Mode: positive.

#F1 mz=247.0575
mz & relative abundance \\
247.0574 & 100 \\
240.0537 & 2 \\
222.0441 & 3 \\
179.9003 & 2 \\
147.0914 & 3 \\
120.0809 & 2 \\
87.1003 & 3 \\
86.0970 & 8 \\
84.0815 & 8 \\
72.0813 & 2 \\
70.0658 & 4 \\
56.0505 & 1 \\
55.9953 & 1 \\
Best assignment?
No confident match or formula. Retention time: 2.3 min.

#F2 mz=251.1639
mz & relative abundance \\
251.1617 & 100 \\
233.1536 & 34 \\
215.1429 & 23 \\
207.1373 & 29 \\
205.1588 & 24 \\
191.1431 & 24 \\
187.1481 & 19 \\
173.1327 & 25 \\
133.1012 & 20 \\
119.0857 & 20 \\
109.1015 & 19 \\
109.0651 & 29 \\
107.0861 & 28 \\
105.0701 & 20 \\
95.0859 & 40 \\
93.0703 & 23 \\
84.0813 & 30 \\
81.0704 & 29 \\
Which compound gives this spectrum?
Losses from the precursor: H2O to 233.1536, 2 H2O to 215.1429, CH2O2 to 205.1588, C2H4O2 to 191.1431. Fragments with one fitting formula: 173.1327 C13H17+, 133.1012 C10H13+, 119.0857 C9H11+, 109.1015 C8H13+, 109.0651 C7H9O+, 107.0861 C8H11+, 105.0701 C8H9+, 95.0859 C7H11+, 93.0703 C7H9+, 84.0813 C5H10N+, 81.0704 C6H9+. Retention time: 2.4 min.

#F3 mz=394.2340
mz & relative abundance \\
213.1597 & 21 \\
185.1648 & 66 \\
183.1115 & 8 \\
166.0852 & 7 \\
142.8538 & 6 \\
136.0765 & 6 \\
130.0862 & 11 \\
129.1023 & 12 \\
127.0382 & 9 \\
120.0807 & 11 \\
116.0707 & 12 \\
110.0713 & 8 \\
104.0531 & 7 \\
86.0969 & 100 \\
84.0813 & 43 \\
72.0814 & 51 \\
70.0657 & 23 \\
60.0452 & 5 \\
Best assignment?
C20H32N3O5+; most likely C20H31N3O5 as [M+H]+. No structure assigned. Class: Polypeptides. Retention time: 2.4 min.
Assigned peaks: m/z 60.0452 C2H6NO+; m/z 70.0657 C4H8N+; m/z 72.0814 C4H10N+; m/z 84.0813 C5H10N+; m/z 86.0969 C5H12N+; m/z 110.0713 C5H8N3+; m/z 116.0707 C5H10NO2+; m/z 120.0807 C8H10N+; m/z 129.1023 C6H13N2O+; m/z 130.0862 C6H12NO2+; m/z 136.0765 C8H10NO+; m/z 185.1648 C10H21N2O+; m/z 213.1597 C11H21N2O2+
Candidates for C20H31N3O5 [M+H]+, with the chance of each: Ile-Val-Tyr, CCC(C)C(N)C(=O)NC(C(=O)NC(Cc1ccc(O)cc1)C(=O)O)C(C)C 6%; Val-Ile-Tyr, CCC(C)C(NC(=O)C(N)C(C)C)C(=O)NC(Cc1ccc(O)cc1)C(=O)O 5%; other 89%

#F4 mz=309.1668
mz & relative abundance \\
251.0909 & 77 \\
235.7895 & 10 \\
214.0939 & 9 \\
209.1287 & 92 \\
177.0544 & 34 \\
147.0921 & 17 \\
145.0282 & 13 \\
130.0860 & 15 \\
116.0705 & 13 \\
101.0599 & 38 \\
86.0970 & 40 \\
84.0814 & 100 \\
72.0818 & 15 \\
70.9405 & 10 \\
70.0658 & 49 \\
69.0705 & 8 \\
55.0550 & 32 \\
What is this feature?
Fragments with one fitting formula: 116.0705 C5H10NO2+, 101.0599 C5H9O2+, 86.0970 C5H12N+, 84.0814 C5H10N+, 70.0658 C4H8N+, 69.0705 C5H9+, 55.0550 C4H7+. Retention time: 2.4 min.

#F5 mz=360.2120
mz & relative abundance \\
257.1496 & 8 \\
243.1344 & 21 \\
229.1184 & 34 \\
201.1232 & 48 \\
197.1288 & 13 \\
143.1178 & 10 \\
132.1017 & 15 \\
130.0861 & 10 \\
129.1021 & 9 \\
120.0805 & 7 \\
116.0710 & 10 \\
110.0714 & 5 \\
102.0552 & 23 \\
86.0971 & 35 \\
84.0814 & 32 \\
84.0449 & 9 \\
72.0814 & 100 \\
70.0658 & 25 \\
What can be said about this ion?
C16H30N3O6+; most likely C16H29N3O6 as [M+H]+. No structure assigned. This scan alone may not settle the call. Retention time: 2.4 min.
Assigned peaks: m/z 70.0658 C4H8N+; m/z 72.0814 C4H10N+; m/z 84.0449 C4H6NO+; m/z 84.0814 C5H10N+; m/z 86.0971 C5H12N+; m/z 102.0552 C4H8NO2+; m/z 110.0714 C5H8N3+; m/z 116.0710 C5H10NO2+; m/z 120.0805 C8H10N+; m/z 129.1021 C6H13N2O+; m/z 130.0861 C6H12NO2+; m/z 132.1017 C6H14NO2+; m/z 143.1178 C7H15N2O+; m/z 197.1288 C10H17N2O2+; m/z 201.1232 C9H17N2O3+; m/z 229.1184 C10H17N2O4+; m/z 243.1344 C11H19N2O4+; m/z 257.1496 C12H21N2O4+

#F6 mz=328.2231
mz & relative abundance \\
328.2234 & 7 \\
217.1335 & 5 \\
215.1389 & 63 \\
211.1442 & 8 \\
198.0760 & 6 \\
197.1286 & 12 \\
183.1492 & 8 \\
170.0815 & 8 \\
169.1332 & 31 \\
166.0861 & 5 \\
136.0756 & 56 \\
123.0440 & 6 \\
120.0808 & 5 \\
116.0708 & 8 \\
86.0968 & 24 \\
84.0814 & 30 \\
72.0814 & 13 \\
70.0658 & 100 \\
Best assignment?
Tentatively Ile-Pro-Val, CCC(C)C(N)C(=O)N1CCCC1C(=O)NC(C(=O)O)C(C)C or a related isomer (C16H29N3O4, [M+H]+). Retention time: 2.4 min.
Assigned peaks: m/z 70.0658 C4H8N+; m/z 72.0814 C4H10N+; m/z 84.0814 C5H10N+; m/z 86.0968 C5H12N+; m/z 116.0708 C5H10NO2+; m/z 120.0808 C8H10N+; m/z 123.0440 C7H7O2+; m/z 136.0756 C8H10NO+; m/z 166.0861 C9H12NO2+; m/z 169.1332 C9H17N2O+; m/z 170.0815 C8H12NO3+; m/z 183.1492 C10H19N2O+; m/z 197.1286 C10H17N2O2+; m/z 198.0760 C9H12NO4+; m/z 211.1442 C11H19N2O2+; m/z 215.1389 C10H19N2O3+; m/z 217.1335 C13H17N2O+; m/z 328.2234 C16H30N3O4+ (precursor)

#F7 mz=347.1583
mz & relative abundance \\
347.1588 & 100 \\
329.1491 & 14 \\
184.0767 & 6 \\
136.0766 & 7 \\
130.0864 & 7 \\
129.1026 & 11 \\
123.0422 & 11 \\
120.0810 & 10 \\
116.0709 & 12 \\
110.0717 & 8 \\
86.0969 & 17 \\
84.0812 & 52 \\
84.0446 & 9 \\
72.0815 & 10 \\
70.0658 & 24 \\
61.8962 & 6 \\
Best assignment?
Ion formula probably C16H24N2NaO5+. This ion alone may not settle the call. Retention time: 2.4 min.
Assigned peaks: m/z 70.0658 C4H8N+; m/z 72.0815 C4H10N+; m/z 84.0446 C4H6NO+; m/z 84.0812 C5H10N+; m/z 86.0969 C5H12N+; m/z 116.0709 C5H10NO2+; m/z 120.0810 C8H10N+; m/z 123.0422 C5H8NaO2+; m/z 129.1026 C6H13N2O+; m/z 130.0864 C6H12NO2+; m/z 136.0766 C8H10NO+; m/z 184.0767 C12H10NO+; m/z 329.1491 C16H22N2NaO4+ loss of H2O; m/z 347.1588 C16H24N2NaO5+ (precursor)

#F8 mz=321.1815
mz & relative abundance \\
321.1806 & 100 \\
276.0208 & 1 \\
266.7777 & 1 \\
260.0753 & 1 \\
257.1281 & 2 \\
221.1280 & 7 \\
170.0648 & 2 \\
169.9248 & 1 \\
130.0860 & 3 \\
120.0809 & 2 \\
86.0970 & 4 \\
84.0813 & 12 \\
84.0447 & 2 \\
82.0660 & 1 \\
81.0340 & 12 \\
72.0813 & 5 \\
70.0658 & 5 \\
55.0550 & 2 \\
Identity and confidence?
Ion formula probably C17H25N2O4+. This scan alone may not settle the call. Retention time: 2.4 min.
Assigned peaks: m/z 55.0550 C4H7+; m/z 70.0658 C4H8N+; m/z 72.0813 C4H10N+; m/z 81.0340 C5H5O+; m/z 82.0660 C5H8N+; m/z 84.0447 C4H6NO+; m/z 84.0813 C5H10N+; m/z 86.0970 C5H12N+; m/z 120.0809 C8H10N+; m/z 130.0860 C6H12NO2+; m/z 221.1280 C12H17N2O2+; m/z 257.1281 C15H17N2O2+ loss of C2H8O2; m/z 321.1806 C17H25N2O4+ (precursor)

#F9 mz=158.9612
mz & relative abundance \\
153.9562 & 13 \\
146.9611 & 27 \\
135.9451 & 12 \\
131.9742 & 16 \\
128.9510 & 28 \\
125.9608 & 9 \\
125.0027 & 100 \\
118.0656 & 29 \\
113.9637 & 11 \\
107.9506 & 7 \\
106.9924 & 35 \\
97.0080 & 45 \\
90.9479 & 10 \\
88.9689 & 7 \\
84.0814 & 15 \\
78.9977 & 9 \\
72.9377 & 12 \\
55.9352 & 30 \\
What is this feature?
Likely inorganic or metal-containing ion. Retention time: 2.4 min.

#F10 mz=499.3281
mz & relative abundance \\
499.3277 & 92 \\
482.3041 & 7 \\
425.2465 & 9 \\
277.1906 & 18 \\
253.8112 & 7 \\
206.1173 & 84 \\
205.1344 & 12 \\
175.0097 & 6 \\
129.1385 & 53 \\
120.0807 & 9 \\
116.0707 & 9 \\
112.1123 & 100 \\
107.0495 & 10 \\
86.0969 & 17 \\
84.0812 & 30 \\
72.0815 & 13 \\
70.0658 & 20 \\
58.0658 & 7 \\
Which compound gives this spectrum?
Tentatively O=C(CCc1ccccc1O)NCCCNCCCCNCCCNC(=O)CCc1ccccc1O or a related isomer (C28H42N4O4, [M+H]+). Class: Phenols. Retention time: 2.4 min.
Assigned peaks: m/z 58.0658 C3H8N+; m/z 70.0658 C4H8N+; m/z 72.0815 C4H10N+; m/z 84.0812 C5H10N+; m/z 86.0969 C5H12N+; m/z 107.0495 C7H7O+; m/z 112.1123 C7H14N+; m/z 116.0707 C5H10NO2+; m/z 120.0807 C8H10N+; m/z 129.1385 C7H17N2+; m/z 205.1344 C12H17N2O+; m/z 206.1173 C12H16NO2+; m/z 277.1906 C16H25N2O2+; m/z 482.3041 C28H40N3O4+ loss of NH3; m/z 499.3277 C28H43N4O4+ (precursor)
Candidates for C28H42N4O4 [M+H]+, with the chance of each: O=C(CCc1ccccc1O)NCCCNCCCCNCCCNC(=O)CCc1ccccc1O 17%; NCCCNCCCCN(CCCNC(=O)CCc1ccc(O)cc1)C(=O)CCc1ccc(O)cc1 (in silico) 7%; O=C(CCc1ccc(O)cc1)NCCCNCCCCNCCCNC(=O)CCc1ccc(O)cc1 4%; other 72%

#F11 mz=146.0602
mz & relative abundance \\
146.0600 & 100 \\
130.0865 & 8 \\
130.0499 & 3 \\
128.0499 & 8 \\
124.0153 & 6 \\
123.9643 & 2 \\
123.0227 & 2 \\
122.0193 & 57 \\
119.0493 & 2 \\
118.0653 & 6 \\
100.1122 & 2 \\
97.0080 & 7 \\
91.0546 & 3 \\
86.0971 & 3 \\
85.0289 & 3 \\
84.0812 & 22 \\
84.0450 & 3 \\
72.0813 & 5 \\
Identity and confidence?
Composition C9H8NO+; not identified further. Retention time: 2.4 min.

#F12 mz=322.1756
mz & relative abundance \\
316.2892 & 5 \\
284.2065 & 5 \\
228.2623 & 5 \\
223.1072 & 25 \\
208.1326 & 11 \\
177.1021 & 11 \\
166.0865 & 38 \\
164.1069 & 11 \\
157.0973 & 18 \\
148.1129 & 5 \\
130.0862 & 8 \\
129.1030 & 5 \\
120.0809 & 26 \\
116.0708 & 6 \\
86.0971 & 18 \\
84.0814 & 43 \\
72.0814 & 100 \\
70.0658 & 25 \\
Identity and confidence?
Tentatively Val-Gly-Phe, CC(C)C(N)C(=O)NCC(=O)NC(Cc1ccccc1)C(=O)O or a related isomer (C16H23N3O4, [M+H]+). Class: Polypeptides. Retention time: 2.4 min.
Assigned peaks: m/z 70.0658 C4H8N+; m/z 72.0814 C4H10N+; m/z 84.0814 C5H10N+; m/z 86.0971 C5H12N+; m/z 116.0708 C5H10NO2+; m/z 120.0809 C8H10N+; m/z 129.1030 C6H13N2O+; m/z 130.0862 C6H12NO2+; m/z 148.1129 C10H14N+; m/z 157.0973 C7H13N2O2+; m/z 164.1069 C10H14NO+; m/z 166.0865 C9H12NO2+; m/z 177.1021 C10H13N2O+; m/z 208.1326 C12H18NO2+; m/z 223.1072 C11H15N2O3+ loss of C5H9NO
Candidates for C16H23N3O4 [M+H]+, with the chance of each: Val-Gly-Phe, CC(C)C(N)C(=O)NCC(=O)NC(Cc1ccccc1)C(=O)O 63%; other 37%

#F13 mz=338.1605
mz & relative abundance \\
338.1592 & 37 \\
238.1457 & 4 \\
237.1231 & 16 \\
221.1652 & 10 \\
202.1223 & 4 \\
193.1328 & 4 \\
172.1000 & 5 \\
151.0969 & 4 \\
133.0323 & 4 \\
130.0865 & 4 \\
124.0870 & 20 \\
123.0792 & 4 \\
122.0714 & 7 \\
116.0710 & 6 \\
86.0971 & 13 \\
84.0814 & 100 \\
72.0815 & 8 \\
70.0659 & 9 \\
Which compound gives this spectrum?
Fragments with one fitting formula: 124.0870 C6H10N3+, 122.0714 C6H8N3+, 116.0710 C5H10NO2+, 86.0971 C5H12N+, 84.0814 C5H10N+, 72.0815 C4H10N+, 70.0659 C4H8N+. Tentative formulas, best first: C18H20N5O2+ (81% of fragment height). Retention time: 2.5 min.

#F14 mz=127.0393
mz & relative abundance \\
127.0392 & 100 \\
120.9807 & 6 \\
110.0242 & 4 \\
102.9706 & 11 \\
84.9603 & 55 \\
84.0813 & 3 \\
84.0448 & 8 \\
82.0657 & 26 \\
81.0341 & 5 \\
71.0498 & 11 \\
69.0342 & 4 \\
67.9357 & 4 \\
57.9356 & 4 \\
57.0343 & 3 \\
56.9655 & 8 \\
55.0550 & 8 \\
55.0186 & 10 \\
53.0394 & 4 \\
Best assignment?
Ion formula probably C6H7O3+. This scan alone may not settle the call. Retention time: 2.5 min.

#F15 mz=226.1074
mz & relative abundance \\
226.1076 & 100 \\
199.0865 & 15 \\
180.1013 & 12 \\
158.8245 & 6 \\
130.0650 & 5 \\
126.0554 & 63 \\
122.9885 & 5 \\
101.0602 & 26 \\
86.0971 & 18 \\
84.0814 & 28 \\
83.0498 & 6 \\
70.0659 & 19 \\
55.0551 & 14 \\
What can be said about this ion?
Composition C11H16NO4+; not identified further. This scan alone may not settle the call. Retention time: 2.5 min.
Assigned peaks: m/z 55.0551 C4H7+; m/z 70.0659 C4H8N+; m/z 83.0498 C5H7O+; m/z 84.0814 C5H10N+; m/z 86.0971 C5H12N+; m/z 101.0602 C5H9O2+; m/z 126.0554 C6H8NO2+; m/z 130.0650 C9H8N+ loss of C2H8O4; m/z 180.1013 C10H14NO2+ loss of CH2O2; m/z 226.1076 C11H16NO4+ (precursor)

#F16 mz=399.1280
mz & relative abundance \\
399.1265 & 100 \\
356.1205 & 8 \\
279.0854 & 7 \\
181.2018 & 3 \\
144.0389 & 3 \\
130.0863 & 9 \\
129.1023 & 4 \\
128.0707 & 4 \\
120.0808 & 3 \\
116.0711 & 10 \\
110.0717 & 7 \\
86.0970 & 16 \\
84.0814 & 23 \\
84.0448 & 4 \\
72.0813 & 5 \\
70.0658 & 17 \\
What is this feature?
[M+Na]+ of C17H20N4O6, probably Riboflavin, Cc1cc2nc3c(=O)[nH]c(=O)nc-3n(CC(O)C(O)C(O)CO)c2cc1C. Retention time: 2.5 min.
Assigned peaks: m/z 70.0658 C4H8N+; m/z 72.0813 C4H10N+; m/z 84.0448 C4H6NO+; m/z 84.0814 C5H10N+; m/z 86.0970 C5H12N+; m/z 110.0717 C5H8N3+; m/z 116.0711 C5H10NO2+; m/z 120.0808 C8H10N+; m/z 128.0707 C6H10NO2+; m/z 129.1023 C6H13N2O+; m/z 130.0863 C6H12NO2+; m/z 399.1265 C17H20N4NaO6+ (precursor)
Candidates for C17H20N4O6 [M+Na]+, with the chance of each: Riboflavin, Cc1cc2nc3c(=O)[nH]c(=O)nc-3n(CC(O)C(O)C(O)CO)c2cc1C 79%; other 21%

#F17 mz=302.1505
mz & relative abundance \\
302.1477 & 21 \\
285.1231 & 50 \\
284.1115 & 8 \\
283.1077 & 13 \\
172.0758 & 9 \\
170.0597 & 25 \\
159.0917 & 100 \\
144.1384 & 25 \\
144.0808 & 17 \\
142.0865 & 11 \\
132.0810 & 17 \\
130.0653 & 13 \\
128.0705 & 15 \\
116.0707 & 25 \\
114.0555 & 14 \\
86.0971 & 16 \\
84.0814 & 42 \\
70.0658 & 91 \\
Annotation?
[M+H]+ of C16H19N3O3; probably trp-pro, NC(Cc1c[nH]c2ccccc12)C(=O)N1CCCC1C(=O)O or a near isomer. Class: Carboxylic acids and derivatives. Retention time: 2.5 min.
Assigned peaks: m/z 70.0658 C4H8N+; m/z 84.0814 C5H10N+; m/z 86.0971 C5H12N+; m/z 114.0555 C5H8NO2+; m/z 116.0707 C5H10NO2+; m/z 128.0705 C6H10NO2+; m/z 130.0653 C9H8N+; m/z 132.0810 C9H10N+; m/z 142.0865 C7H12NO2+; m/z 144.0808 C10H10N+; m/z 159.0917 C10H11N2+; m/z 170.0597 C11H8NO+; m/z 172.0758 C11H10NO+; m/z 285.1231 C16H17N2O3+ loss of NH3; m/z 302.1477 C16H20N3O3+ (precursor)
Candidates for C16H19N3O3 [M+H]+, with the chance of each: trp-pro, NC(Cc1c[nH]c2ccccc12)C(=O)N1CCCC1C(=O)O 88%; other 12%

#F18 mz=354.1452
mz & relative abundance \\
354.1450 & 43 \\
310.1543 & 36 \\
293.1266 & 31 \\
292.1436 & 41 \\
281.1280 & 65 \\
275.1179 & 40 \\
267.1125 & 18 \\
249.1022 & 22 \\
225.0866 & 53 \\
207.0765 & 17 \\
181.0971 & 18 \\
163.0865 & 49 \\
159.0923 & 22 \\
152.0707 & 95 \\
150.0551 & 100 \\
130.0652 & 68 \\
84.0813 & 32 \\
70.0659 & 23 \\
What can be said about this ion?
C19H20N3O4+; most likely C19H19N3O4 as [M+H]+. No structure assigned. Retention time: 2.5 min.
Assigned peaks: m/z 70.0659 C4H8N+; m/z 84.0813 C5H10N+; m/z 130.0652 C9H8N+; m/z 150.0551 C8H8NO2+; m/z 152.0707 C8H10NO2+; m/z 159.0923 C10H11N2+; m/z 163.0865 C9H11N2O+; m/z 181.0971 C9H13N2O2+; m/z 207.0765 C10H11N2O3+; m/z 225.0866 C10H13N2O4+; m/z 249.1022 C16H13N2O+; m/z 267.1125 C16H15N2O2+ loss of C3H5NO2; m/z 275.1179 C18H15N2O+ loss of CH5NO3; m/z 281.1280 C17H17N2O2+ loss of C2H3NO2; m/z 310.1543 C18H20N3O2+ loss of CO2; m/z 354.1450 C19H20N3O4+ (precursor)
Candidates for C19H19N3O4 [M+H]+, with the chance of each: Cc1ncc(CO)c(C2NC(C(=O)O)Cc3c2[nH]c2ccccc32)c1O 46%; Cc1ncc(CO)c(C=NC(Cc2c[nH]c3ccccc23)C(=O)O)c1O 9%; O=C(O)C1=CC(=CC=NC(Cc2c[nH]c3ccccc23)C(=O)O)CCN1 3%; other 42%

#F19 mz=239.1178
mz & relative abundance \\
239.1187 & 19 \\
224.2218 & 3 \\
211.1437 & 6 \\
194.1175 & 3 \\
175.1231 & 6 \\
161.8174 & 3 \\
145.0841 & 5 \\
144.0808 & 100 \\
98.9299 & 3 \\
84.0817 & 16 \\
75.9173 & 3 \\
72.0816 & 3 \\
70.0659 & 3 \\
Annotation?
Ion formula probably C15H15N2O+. The call may need more than this one scan. Retention time: 2.5 min.
Assigned peaks: m/z 84.0817 C5H10N+; m/z 144.0808 C10H10N+ loss of C5H5NO; m/z 239.1187 C15H15N2O+ (precursor)

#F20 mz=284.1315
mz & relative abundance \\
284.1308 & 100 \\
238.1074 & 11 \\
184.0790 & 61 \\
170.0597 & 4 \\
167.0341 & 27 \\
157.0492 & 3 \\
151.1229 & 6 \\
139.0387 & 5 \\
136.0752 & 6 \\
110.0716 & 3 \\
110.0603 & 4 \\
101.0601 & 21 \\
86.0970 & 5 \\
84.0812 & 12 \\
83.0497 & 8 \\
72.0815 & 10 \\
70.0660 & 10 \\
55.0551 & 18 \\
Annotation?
Fragments with one fitting formula: 110.0716 C5H8N3+, 110.0603 C6H8NO+, 101.0601 C5H9O2+, 86.0970 C5H12N+, 84.0812 C5H10N+, 83.0497 C5H7O+, 72.0815 C4H10N+. Retention time: 2.5 min.

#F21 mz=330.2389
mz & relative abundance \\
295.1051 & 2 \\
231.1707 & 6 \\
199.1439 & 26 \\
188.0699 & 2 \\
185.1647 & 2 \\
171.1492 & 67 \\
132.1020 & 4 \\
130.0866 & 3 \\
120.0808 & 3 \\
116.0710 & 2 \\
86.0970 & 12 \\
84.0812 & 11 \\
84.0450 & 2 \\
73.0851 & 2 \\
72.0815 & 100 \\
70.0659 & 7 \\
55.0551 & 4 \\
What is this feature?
C16H32N3O4+; most likely C16H31N3O4 as [M+H]+. No structure assigned. Retention time: 2.5 min.
Assigned peaks: m/z 55.0551 C4H7+; m/z 70.0659 C4H8N+; m/z 72.0815 C4H10N+; m/z 84.0812 C5H10N+; m/z 86.0970 C5H12N+; m/z 171.1492 C9H19N2O+; m/z 199.1439 C10H19N2O2+; m/z 231.1707 C11H23N2O3+ loss of C5H9NO
Candidates for C16H31N3O4 [M+H]+, with the chance of each: Val-Val-Leu, CC(C)CC(NC(=O)C(NC(=O)C(N)C(C)C)C(C)C)C(=O)O 29%; Val-Val-Ile, CCC(C)C(NC(=O)C(NC(=O)C(N)C(C)C)C(C)C)C(=O)O 18%; other 53%

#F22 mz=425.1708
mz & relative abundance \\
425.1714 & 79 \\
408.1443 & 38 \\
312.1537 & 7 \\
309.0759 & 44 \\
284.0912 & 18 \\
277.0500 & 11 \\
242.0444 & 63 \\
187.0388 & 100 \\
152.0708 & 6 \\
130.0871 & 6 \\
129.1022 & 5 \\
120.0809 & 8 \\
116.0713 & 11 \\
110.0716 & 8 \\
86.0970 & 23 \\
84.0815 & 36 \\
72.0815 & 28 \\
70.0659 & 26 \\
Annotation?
C23H25N2O6+; most likely C23H24N2O6 as [M+H]+. No structure assigned. Retention time: 2.5 min.
Assigned peaks: m/z 70.0659 C4H8N+; m/z 72.0815 C4H10N+; m/z 84.0815 C5H10N+; m/z 86.0970 C5H12N+; m/z 116.0713 C5H10NO2+; m/z 120.0809 C8H10N+; m/z 129.1022 C6H13N2O+; m/z 130.0871 C6H12NO2+; m/z 152.0708 C8H10NO2+; m/z 187.0388 C11H7O3+; m/z 242.0444 C13H8NO4+; m/z 277.0500 C17H9O4+; m/z 284.0912 C16H14NO4+; m/z 309.0759 C18H13O5+; m/z 408.1443 C23H22NO6+ loss of NH3; m/z 425.1714 C23H25N2O6+ (precursor)

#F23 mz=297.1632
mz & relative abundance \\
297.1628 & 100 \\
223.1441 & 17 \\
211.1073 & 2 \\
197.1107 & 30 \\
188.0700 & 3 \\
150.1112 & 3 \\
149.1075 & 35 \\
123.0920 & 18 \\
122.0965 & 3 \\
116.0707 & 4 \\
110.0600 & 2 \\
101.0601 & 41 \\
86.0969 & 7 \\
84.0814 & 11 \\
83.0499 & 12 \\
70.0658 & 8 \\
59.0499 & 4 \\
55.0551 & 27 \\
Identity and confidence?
Fragments with one fitting formula: 149.1075 C9H13N2+, 123.0920 C7H11N2+, 122.0965 C8H12N+, 116.0707 C5H10NO2+, 101.0601 C5H9O2+, 86.0969 C5H12N+, 84.0814 C5H10N+, 83.0499 C5H7O+, 70.0658 C4H8N+, 59.0499 C3H7O+. Tentative formulas, best first: C15H25N2O2S+ (81% of fragment height). Retention time: 2.5 min.

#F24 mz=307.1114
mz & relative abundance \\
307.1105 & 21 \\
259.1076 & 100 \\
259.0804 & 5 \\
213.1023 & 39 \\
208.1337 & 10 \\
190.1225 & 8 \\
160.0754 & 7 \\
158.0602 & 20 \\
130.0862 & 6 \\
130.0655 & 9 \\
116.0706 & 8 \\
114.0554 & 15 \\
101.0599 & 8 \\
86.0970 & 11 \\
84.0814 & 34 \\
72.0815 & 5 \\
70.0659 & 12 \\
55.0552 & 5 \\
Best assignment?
Losses from the precursor: CH4S to 259.1076. Fragments with one fitting formula: 130.0655 C9H8N+, 116.0706 C5H10NO2+, 114.0554 C5H8NO2+, 101.0599 C5H9O2+, 86.0970 C5H12N+, 84.0814 C5H10N+, 70.0659 C4H8N+. Tentative formulas, best first: C15H19N2O3S+ (94% of fragment height). Retention time: 2.5 min.

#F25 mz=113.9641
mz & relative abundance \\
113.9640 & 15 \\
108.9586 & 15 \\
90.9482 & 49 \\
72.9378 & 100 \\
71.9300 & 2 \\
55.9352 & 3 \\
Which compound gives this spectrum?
Reads as iron adduct ion (FeC2H4NO+). Retention time: 2.6 min.

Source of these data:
Organism or sample type: Rattus norvegicus
MS platform: Q Exactive
Sample metadata: treatment: control diet; method: C18 reverse phase, positive mode, Q Exactive; material: feces; latitude and longitude as deposited: 42.06 N, 87.67 W; extract: methanol-water methanol-water (1:1); time: time point 1; strain: Sprague Dawley
Dataset: ONR Primary - Stool and Plasma
